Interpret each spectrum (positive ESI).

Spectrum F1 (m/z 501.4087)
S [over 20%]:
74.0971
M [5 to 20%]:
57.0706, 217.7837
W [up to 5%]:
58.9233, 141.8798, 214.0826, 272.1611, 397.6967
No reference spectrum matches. Formula candidates: C28H57N2O3S+, score 0.17. Fragments with one fitting formula: 74.0971 C4H12N+, 57.0706 C4H9+. tR 12.5 min.

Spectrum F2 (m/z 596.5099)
S [over 20%]:
57.0706 [C4H9+], 71.0862 [C5H11+], 89.0602, 133.0860
M [5 to 20%]:
73.0654 [C4H9O+], 74.0970, 85.1018 [C6H13+], 177.1122, 217.8095
W [up to 5%]:
69.0704, 83.0858, 87.0444 [C4H7O2+], 97.1014 [C7H13+], 99.1170, 107.0704, 111.1171, 117.0912, 303.3357
Tentatively CCCCCCCCCCCCCCCCCCOCCOCCOCCOCCOCCOCCOCCO or a related isomer (C32H66O8, [M+NH4]+). Estimated probability 0.50. tR 11.9 min.
Chance of each structure for C32H66O8 [M+NH4]+: CCCCCCCCCCCCCCCCCCOCCOCCOCCOCCOCCOCCOCCO: 0.50; other: 0.50

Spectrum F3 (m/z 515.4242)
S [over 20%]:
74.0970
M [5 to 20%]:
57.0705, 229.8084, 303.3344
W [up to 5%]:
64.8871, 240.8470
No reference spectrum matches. Formula candidates: C29H59N2O3S+, score 0.17. Fragments with one fitting formula: 74.0970 C4H12N+, 57.0705 C4H9+. tR 12.7 min.

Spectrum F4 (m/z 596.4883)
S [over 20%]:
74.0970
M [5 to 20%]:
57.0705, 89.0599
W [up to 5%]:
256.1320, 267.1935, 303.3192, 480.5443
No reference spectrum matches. Formula candidates: C35H66NO6+, score 0.82. Fragments with one fitting formula: 89.0599 C4H9O2+, 74.0970 C4H12N+, 57.0705 C4H9+. tR 12.0 min.

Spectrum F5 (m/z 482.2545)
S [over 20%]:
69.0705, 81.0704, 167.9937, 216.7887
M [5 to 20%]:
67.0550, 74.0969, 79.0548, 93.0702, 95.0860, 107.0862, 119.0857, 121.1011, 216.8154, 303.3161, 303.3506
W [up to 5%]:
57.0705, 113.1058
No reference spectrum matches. Formula candidates: C28H36NO6+, score 0.48. Fragments with one fitting formula: 121.1011 C9H13+, 119.0857 C9H11+, 107.0862 C8H11+, 95.0860 C7H11+, 93.0702 C7H9+, 81.0704 C6H9+, 79.0548 C6H7+, 74.0969 C4H12N+, 69.0705 C5H9+. tR 12.1 min.

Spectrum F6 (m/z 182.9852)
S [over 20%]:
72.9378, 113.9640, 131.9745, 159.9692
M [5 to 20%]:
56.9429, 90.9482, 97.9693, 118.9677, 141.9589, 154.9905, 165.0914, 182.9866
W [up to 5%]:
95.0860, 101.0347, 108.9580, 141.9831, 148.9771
Likely inorganic or metal-containing ion. Estimated probability 0.80. tR 13.4 min.

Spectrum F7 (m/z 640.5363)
S [over 20%]:
57.0706 [C4H9+], 71.0862 [C5H11+], 85.1017 [C6H13+], 89.0602, 133.0860
M [5 to 20%]:
73.0653 [C4H9O+], 74.0970, 87.0445 [C4H7O2+], 97.1014 [C7H13+], 177.1120
W [up to 5%]:
69.0705 [C5H9+], 83.0859 [C6H11+], 99.1172 [C7H15+], 107.0704, 117.0909, 127.1485, 130.0859
Tentatively CCCCCCCCCCCCCCCCCCOCCOCCOCCOCCOCCOCCOCCOCCO or a related isomer (C34H70O9, [M+NH4]+). Estimated probability 0.62. tR 11.9 min.
Chance of each structure for C34H70O9 [M+NH4]+: CCCCCCCCCCCCCCCCCCOCCOCCOCCOCCOCCOCCOCCOCCO: 0.62; other: 0.38

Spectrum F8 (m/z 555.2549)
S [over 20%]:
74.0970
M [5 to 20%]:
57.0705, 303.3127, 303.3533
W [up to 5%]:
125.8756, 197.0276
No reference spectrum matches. Formula: undetermined. Fragments with one fitting formula: 74.0970 C4H12N+, 57.0705 C4H9+. tR 13.5 min.

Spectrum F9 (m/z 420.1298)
S [over 20%]:
152.0167 [C7H6NOS+], 338.1573, 402.1193 [C21H24NO3S2+ (H2O lost)], 420.1298 [C21H26NO4S2+ (precursor)]
M [5 to 20%]:
57.0706 [C4H9+], 74.0970 [C4H12N+], 322.1259, 323.1344, 340.1724
W [up to 5%]:
147.1167, 150.0011, 227.0749, 284.1092, 346.0571 [C17H16NO3S2+ (C4H10O lost)], 364.0666
Ion C21H26NO4S2+, likely [M+H]+ of C21H25NO4S2; structure open. Estimated probability 0.75. tR 12.5 min.

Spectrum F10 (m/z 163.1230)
S [over 20%]:
54.0345 [C3H4N+], 81.0453 [C4H5N2+ (C6H10 lost)], 122.0715, 136.0871, 163.1228 [C10H15N2+ (precursor)]
M [5 to 20%]:
82.0533, 95.0609 [C5H7N2+ (C5H8 lost)], 123.0791, 140.0815
W [up to 5%]:
68.0499, 83.0605, 121.0760, 122.0483, 133.0759, 148.0994
Tentative composition C10H15N2+. Estimated probability 0.51. tR 12.5 min.

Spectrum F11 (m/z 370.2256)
S [over 20%]:
74.0607 [C3H8NO+], 74.0971 [C4H12N+], 88.0762 [C4H10NO+], 154.0169 [C3H8NO4S+], 168.0326 [C4H10NO4S+], 198.2216 [C13H28N+], 228.2323 [C14H30NO+], 290.2692 [C16H36NO3+ (SO3 lost)]
M [5 to 20%]:
56.0503 [C3H6N+], 57.0706 [C4H9+], 184.2066 [C12H26N+], 212.2369, 221.0321, 230.2477 [C14H32NO+], 308.1898 [C14H30NO4S+ (C2H6O2 lost)]
W [up to 5%]:
55.0548, 70.0657 [C4H8N+], 310.2062
Tentative composition C16H36NO6S+. Estimated probability 0.80. tR 12.7 min.

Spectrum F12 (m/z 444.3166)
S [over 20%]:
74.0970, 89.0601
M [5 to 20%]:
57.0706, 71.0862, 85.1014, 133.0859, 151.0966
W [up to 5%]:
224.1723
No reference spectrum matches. Formula: undetermined. Fragments with one fitting formula: 133.0859 C6H13O3+, 89.0601 C4H9O2+, 85.1014 C6H13+, 74.0970 C4H12N+, 71.0862 C5H11+. Often a marker: 89.0601 (polyethylene glycol unit); isomers are possible. tR 12.0 min.

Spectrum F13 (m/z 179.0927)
S [over 20%]:
56.0138 [C2H2NO+], 95.0609 [C5H7N2+ (C3H4N2O lost)], 97.0401 [C4H5N2O+ (C4H6N2 lost)], 137.0823 [C6H9N4+ (C2H2O lost)], 179.0923 [C8H11N4O+ (precursor)]
M [5 to 20%]:
68.0502 [C4H6N+], 72.0450 [C3H6NO+]
W [up to 5%]:
96.0563, 106.0528, 110.0718 [C5H8N3+ (C3H3NO lost)], 120.0561 [C6H6N3+ (C2H5NO lost)], 122.0715, 134.0603, 138.0666, 156.0268, 161.0822, 164.0409
Tentative composition C8H11N4O+. Estimated probability 0.80. tR 12.8 min.

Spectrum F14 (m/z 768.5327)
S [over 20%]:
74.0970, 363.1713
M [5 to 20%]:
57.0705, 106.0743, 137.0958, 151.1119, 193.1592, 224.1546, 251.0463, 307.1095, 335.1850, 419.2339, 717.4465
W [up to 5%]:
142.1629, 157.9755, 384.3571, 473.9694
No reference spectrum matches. Formula: undetermined. Fragments with one fitting formula: 151.1119 C10H15O+, 74.0970 C4H12N+, 57.0705 C4H9+. tR 12.6 min.

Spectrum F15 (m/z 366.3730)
S [over 20%]:
55.0549 [C4H7+], 57.0706 [C4H9+], 69.0705 [C5H9+], 71.0861 [C5H11+], 81.0705 [C6H9+], 83.0861 [C6H11+], 85.1018 [C6H13+], 95.0860 [C7H11+], 97.1016 [C7H13+], 100.0760 [C5H10NO+], 109.1016 [C8H13+], 111.1170 [C8H15+], 114.0915 [C6H12NO+], 121.1012 [C9H13+], 135.1170 [C10H15+], 331.3364 [C24H43+ (H2O + NH3 lost)], 349.3469 [C24H45O+ (NH3 lost)], 366.3727 [C24H48NO+ (precursor)]
Ion C24H48NO+, likely [M+H]+ of C24H47NO; structure open. Estimated probability 0.95. tR 12.5 min.

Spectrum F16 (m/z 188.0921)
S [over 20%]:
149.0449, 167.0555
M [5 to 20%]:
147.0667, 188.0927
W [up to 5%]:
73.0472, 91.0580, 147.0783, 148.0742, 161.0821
Likely siloxane background ion. Estimated probability 0.95. tR 12.3 min.

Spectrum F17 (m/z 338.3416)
S [over 20%]:
55.0550 [C4H7+], 57.0705 [C4H9+], 67.0549 [C5H7+], 69.0705 [C5H9+], 71.0862 [C5H11+], 81.0705 [C6H9+], 83.0861 [C6H11+], 85.1017 [C6H13+], 93.0705 [C7H9+], 95.0859 [C7H11+], 97.1017 [C7H13+], 100.0761 [C5H10NO+], 109.1014 [C8H13+], 111.1173 [C8H15+], 114.0916 [C6H12NO+], 121.1020 [C9H13+], 135.1171 [C10H15+], 338.3418 [C22H44NO+ (precursor)]
Ion C22H44NO+, likely [M+H]+ of C22H43NO; structure open. Estimated probability 0.93. tR 12.8 min.

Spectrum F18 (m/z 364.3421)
S [over 20%]:
57.0706 [C4H9+], 71.0862 [C5H11+], 89.0602, 151.0968 [C6H15O4+]
M [5 to 20%]:
74.0970, 85.1017 [C6H13+], 107.0704 [C4H11O3+], 133.0861
W [up to 5%]:
89.9801, 93.0701, 224.1689
Ion C20H46NO4+, likely [M+NH4]+ of C20H42O4; structure open. Estimated probability 0.75. tR 12.0 min.
Chance of each structure for C20H42O4 [M+NH4]+: 2-[2-(2-tetradecoxyethoxy)ethoxy]ethanol, CCCCCCCCCCCCCCOCCOCCOCCO: 0.51; 2-[2-(2-tetradecan-2-yloxyethoxy)ethoxy]ethanol, CCCCCCCCCCCCC(C)OCCOCCOCCO: 0.05; other: 0.44

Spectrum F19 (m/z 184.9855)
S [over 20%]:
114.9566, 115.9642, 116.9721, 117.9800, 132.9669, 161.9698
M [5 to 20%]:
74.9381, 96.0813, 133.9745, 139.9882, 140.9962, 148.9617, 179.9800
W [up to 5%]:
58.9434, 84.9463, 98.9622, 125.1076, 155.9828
Likely inorganic or metal-containing ion. Estimated probability 0.80. tR 12.7 min.

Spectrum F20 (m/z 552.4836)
S [over 20%]:
57.0706 [C4H9+], 71.0861 [C5H11+], 89.0602, 133.0860
M [5 to 20%]:
73.0655 [C4H9O+], 74.0970, 85.1016 [C6H13+], 177.1118
W [up to 5%]:
69.0705, 83.0860, 97.1016, 99.1173, 107.0702, 111.1171, 130.0862, 283.1752
Tentatively CCCCCCCCCCCCCCCCCCOCCOCCOCCOCCOCCOCCO or a related isomer (C30H62O7, [M+NH4]+). Class: Organooxygen compounds. Estimated probability 0.66. tR 11.9 min.
Chance of each structure for C30H62O7 [M+NH4]+: CCCCCCCCCCCCCCCCCCOCCOCCOCCOCCOCCOCCO: 0.66; other: 0.34

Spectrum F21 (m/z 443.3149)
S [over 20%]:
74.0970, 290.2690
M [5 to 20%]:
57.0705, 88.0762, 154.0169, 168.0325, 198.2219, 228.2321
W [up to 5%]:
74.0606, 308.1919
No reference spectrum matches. Formula: undetermined. Fragments with one fitting formula: 88.0762 C4H10NO+, 74.0970 C4H12N+, 57.0705 C4H9+. tR 12.7 min.

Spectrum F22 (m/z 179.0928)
S [over 20%]:
56.0138 [C2H2NO+], 95.0609 [C5H7N2+ (C3H4N2O lost)], 97.0402 [C4H5N2O+ (C4H6N2 lost)], 137.0823 [C6H9N4+ (C2H2O lost)], 179.0919 [C8H11N4O+ (precursor)]
M [5 to 20%]:
68.0500 [C4H6N+], 72.0449 [C3H6NO+], 134.0604
W [up to 5%]:
96.0558, 110.0719, 120.0555 [C6H6N3+ (C2H5NO lost)], 122.0717, 123.0440, 161.0824, 164.0397
Ion C8H11N4O+, likely [M+H]+ of C8H10N4O; structure open. Class: Azoles. Estimated probability 0.88. tR 11.8 min.
Chance of each structure for C8H10N4O [M+H]+: 5-methyl-3-[(4-methylpyrazol-1-yl)methyl]-1,2,4-oxadiazole, Cc1cnn(Cc2noc(C)n2)c1: 0.11; 5-methyl-3-[(5-methylpyrazol-1-yl)methyl]-1,2,4-oxadiazole, Cc1nc(Cn2nccc2C)no1: 0.05; 5-methyl-3-[(3-methylpyrazol-1-yl)methyl]-1,2,4-oxadiazole, Cc1ccn(Cc2noc(C)n2)n1: 0.04; other: 0.80

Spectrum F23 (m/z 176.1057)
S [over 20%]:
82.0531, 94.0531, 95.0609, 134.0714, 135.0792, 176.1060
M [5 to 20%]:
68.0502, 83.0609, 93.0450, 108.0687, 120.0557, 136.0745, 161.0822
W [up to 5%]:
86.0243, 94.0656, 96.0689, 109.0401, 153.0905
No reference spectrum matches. Formula: undetermined. Fragments with one fitting formula: 134.0714 C7H8N3+, 120.0557 C6H6N3+, 68.0502 C4H6N+. tR 12.5 min.

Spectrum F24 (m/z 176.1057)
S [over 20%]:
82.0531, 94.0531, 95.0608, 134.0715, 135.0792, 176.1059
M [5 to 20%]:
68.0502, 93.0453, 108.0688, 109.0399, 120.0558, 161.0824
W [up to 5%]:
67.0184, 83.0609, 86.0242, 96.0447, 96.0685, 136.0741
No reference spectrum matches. Formula: undetermined. Fragments with one fitting formula: 161.0824 C8H9N4+, 134.0715 C7H8N3+, 120.0558 C6H6N3+, 68.0502 C4H6N+. tR 12.9 min.

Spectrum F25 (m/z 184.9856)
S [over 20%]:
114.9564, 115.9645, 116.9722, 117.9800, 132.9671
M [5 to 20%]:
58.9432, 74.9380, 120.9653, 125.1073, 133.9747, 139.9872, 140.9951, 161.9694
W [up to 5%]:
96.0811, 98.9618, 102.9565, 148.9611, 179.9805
Likely inorganic or metal-containing ion. Estimated probability 0.80. tR 13.3 min.

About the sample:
Mass spectrometer: Q Exactive HF
Preparation in this study: Culture supernatant extracted by solid phase extraction (PPL); untargeted LC-MS/MS on Q Exactive HF.
Material: culture supernatant
Extract: solid phase extraction (PPL)
Study: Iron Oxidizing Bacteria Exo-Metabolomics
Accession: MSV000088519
